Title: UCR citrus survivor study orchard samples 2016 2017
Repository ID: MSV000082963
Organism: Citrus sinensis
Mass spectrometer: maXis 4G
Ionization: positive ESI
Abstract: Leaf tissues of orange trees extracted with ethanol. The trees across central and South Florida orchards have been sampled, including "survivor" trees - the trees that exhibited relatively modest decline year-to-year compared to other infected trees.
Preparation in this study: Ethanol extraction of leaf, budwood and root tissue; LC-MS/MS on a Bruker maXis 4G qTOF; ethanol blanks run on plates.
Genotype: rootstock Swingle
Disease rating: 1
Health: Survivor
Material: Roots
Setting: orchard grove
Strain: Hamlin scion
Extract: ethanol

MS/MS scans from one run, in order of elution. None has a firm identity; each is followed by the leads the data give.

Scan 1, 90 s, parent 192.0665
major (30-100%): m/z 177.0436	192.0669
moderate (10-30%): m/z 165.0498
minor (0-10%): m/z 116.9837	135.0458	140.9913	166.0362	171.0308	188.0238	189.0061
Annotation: The ion is C10H10NO3+. A better scan would help confirm this.

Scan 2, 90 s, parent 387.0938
major (30-100%): m/z 177.0558 [C10H9O3+]
moderate (10-30%): m/z 145.0295 [C9H5O2+]	178.0594
minor (0-10%): m/z 107.0499 [C7H7O+]	117.0334 [C8H5O+]	147.0427 [C9H7O2+]	385.1154	385.1527
Annotation: Likely formula C16H18O11 ([M+H]+, ion C16H19O11+). A better scan would help confirm this.
Possible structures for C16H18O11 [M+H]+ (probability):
- 26% O-Feruloylgalactaric acid, COc1cc(C=CC(=O)OC(C(=O)O)C(O)C(O)C(O)C(=O)O)ccc1O
- 74% other

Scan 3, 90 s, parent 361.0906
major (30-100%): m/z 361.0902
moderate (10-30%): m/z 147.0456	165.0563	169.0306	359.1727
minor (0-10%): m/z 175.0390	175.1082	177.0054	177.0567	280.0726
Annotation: The ion is C16H18NaO8+. A better scan would help confirm this.

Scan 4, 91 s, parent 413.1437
major (30-100%): m/z 136.0630	162.0417 [C6H4N5O+]	281.1002
moderate (10-30%): m/z 120.0656 [C4H10NO3+ from *NC(C(=O)O)C(C)O]	147.0461	177.0521 [C6H5N6O+]	207.0659
minor (0-10%): m/z 282.1029	379.0686	413.1416 [C15H21N6O8+ precursor]
Annotation: [M+H]+ of C15H20N6O8, probably N6-Threonylcarbamoyladenosine, CC(O)C(NC(=O)Nc1ncnc2c1ncn2C1OC(CO)C(O)C1O)C(=O)O. Class: Purine nucleosides.
Possible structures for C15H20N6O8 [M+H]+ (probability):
- 75% N6-Threonylcarbamoyladenosine, CC(O)C(NC(=O)Nc1ncnc2c1ncn2C1OC(CO)C(O)C1O)C(=O)O
- 25% other

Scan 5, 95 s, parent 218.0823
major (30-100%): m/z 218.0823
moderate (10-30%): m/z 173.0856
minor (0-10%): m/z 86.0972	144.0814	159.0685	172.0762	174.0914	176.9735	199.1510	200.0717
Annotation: The ion is C12H12NO3+. A better scan would help confirm this.

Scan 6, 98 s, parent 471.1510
major (30-100%): m/z 163.0400 [C9H7O3+]
moderate (10-30%): m/z 85.0290 [C4H5O2+]	164.0437	325.0966
minor (0-10%): m/z 129.0577	326.0926
Annotation: Likely formula C21H26O12 ([M+H]+, ion C21H27O12+). A better scan would help confirm this.

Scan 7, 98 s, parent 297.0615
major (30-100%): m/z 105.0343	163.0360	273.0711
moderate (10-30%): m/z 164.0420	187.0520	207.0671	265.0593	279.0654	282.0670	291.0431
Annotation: Tentative composition C13H13O8+. A better scan would help confirm this. Much of the strong signal is not assigned to this ion.

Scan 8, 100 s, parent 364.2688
major (30-100%): m/z 346.2576 [C18H36NO5+ (H2O lost)]	364.2672 [C18H38NO6+ precursor]
moderate (10-30%): m/z 133.1021 [C10H13+]	200.0681	272.1042	317.1225	328.2494 [C18H34NO4+ (2 H2O lost)]	344.2492	346.2178
minor (0-10%): m/z 263.0605
Annotation: Tentative composition C18H38NO6+.
Possible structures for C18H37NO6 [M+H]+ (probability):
- 14% N-dodecyl-2,3,4,5,6-pentahydroxyhexanamide, CCCCCCCCCCCCNC(=O)C(O)C(O)C(O)C(O)CO
- 86% other

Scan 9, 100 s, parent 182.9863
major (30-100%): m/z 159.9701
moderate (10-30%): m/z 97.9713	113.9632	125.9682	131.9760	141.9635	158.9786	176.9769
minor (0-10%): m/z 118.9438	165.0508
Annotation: Likely inorganic or metal-containing ion.

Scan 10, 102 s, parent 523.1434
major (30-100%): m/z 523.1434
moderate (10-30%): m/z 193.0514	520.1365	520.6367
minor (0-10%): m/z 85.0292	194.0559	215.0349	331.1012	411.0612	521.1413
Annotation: The ion is C22H28NaO13+.

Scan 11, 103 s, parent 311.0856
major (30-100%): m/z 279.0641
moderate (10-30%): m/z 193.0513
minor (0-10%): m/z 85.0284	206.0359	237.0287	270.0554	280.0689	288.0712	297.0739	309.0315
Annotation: Likely metal adduct ion.

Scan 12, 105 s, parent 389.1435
major (30-100%): m/z 303.1058	389.1435 [C15H26NaO10+ precursor]
minor (0-10%): m/z 122.0351	145.0299	145.0518	177.0562	207.0673	243.0825 [C9H16NaO6+]	285.0877	304.1093
Annotation: Likely formula C15H26O10 ([M+Na]+, ion C15H26NaO10+).

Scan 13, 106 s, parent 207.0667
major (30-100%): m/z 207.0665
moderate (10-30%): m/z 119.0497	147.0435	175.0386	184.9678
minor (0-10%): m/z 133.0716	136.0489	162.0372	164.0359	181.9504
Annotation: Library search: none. No formula scored well.

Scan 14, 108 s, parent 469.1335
major (30-100%): m/z 469.1327 [C19H26NaO12+ precursor]
moderate (10-30%): m/z 317.0887 [C13H17O9+]
minor (0-10%): m/z 124.0444	175.0384 [C10H7O3+]	207.0689	318.0920	339.0697	350.0981	467.0771	467.1550
Annotation: Tentative composition C19H26NaO12+. A better scan would help confirm this.

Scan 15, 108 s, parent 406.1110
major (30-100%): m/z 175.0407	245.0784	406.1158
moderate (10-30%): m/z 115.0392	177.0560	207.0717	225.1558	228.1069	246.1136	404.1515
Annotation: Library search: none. No formula scored well. Small ions: 115.0392 C5H7O3+.
